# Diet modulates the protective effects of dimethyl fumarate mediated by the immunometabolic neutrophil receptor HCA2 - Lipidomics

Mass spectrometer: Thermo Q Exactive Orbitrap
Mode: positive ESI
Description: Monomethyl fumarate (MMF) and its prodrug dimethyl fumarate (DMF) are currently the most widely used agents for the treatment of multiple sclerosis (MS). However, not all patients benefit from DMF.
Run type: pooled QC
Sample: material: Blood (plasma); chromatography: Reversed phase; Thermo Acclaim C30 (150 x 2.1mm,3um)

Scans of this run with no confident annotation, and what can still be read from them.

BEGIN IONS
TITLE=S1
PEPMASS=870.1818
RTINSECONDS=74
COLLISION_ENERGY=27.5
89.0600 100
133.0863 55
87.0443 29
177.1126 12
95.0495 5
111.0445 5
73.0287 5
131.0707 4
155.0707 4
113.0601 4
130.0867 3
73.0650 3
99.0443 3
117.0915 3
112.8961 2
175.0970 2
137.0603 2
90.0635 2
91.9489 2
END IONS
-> Low-mass fragments fit 89.0600 C4H9O2+, 87.0443 C4H7O2+, 73.0287 C3H5O2+.

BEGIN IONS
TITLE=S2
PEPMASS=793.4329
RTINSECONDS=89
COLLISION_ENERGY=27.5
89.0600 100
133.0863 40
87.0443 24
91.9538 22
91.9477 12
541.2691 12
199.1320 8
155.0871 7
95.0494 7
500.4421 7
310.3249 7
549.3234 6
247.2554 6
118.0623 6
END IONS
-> Low-mass fragments fit 155.0871 C12H11+, 89.0600 C4H9O2+, 87.0443 C4H7O2+.

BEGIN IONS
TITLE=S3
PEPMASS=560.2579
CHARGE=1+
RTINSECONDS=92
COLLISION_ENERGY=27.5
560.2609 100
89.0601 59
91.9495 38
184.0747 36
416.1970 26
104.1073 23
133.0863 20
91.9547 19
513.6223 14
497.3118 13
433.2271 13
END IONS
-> Low-mass fragments fit 104.1073 C5H14NO+, 89.0601 C4H9O2+.

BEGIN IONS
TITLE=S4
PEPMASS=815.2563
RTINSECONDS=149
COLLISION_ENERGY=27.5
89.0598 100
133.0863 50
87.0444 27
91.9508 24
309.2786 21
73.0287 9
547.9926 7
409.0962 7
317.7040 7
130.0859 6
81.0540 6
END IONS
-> Low-mass fragments fit 89.0598 C4H9O2+, 87.0444 C4H7O2+, 73.0287 C3H5O2+. The spectrum may be mixed.

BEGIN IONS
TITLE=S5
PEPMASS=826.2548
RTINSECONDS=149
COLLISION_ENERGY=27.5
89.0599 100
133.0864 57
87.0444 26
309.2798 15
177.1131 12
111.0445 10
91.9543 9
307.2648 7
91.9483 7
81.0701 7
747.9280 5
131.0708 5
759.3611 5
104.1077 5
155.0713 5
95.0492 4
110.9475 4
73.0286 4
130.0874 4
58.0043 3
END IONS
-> Low-mass fragments fit 89.0599 C4H9O2+, 87.0444 C4H7O2+, 81.0701 C6H9+. The spectrum may be mixed.

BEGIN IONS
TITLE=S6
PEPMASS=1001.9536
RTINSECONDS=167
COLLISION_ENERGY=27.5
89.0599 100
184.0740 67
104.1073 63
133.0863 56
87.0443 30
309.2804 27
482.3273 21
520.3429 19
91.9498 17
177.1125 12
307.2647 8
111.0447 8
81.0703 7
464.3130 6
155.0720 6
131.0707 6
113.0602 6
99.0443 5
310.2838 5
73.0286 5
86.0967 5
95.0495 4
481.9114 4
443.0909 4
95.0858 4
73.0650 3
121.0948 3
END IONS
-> Low-mass fragments fit 104.1073 C5H14NO+, 89.0599 C4H9O2+, 87.0443 C4H7O2+, 81.0703 C6H9+. The spectrum may be mixed.

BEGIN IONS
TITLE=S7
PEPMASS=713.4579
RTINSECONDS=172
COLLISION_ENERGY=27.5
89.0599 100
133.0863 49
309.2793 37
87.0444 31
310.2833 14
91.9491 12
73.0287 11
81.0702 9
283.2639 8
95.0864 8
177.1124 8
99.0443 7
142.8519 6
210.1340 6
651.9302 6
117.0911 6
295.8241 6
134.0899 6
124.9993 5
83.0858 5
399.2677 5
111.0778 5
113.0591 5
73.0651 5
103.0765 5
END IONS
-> Low-mass fragments fit 95.0864 C7H11+, 89.0599 C4H9O2+, 87.0444 C4H7O2+, 83.0858 C6H11+, 81.0702 C6H9+, 73.0287 C3H5O2+.

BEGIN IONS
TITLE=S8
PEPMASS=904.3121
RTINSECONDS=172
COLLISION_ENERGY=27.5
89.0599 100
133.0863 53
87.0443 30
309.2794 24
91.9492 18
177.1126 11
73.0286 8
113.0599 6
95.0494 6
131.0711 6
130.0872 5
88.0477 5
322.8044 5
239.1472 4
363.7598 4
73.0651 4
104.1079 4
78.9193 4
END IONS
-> Low-mass fragments fit 130.0872 C6H12NO2+, 89.0599 C4H9O2+, 87.0443 C4H7O2+, 73.0286 C3H5O2+. The spectrum may be mixed.
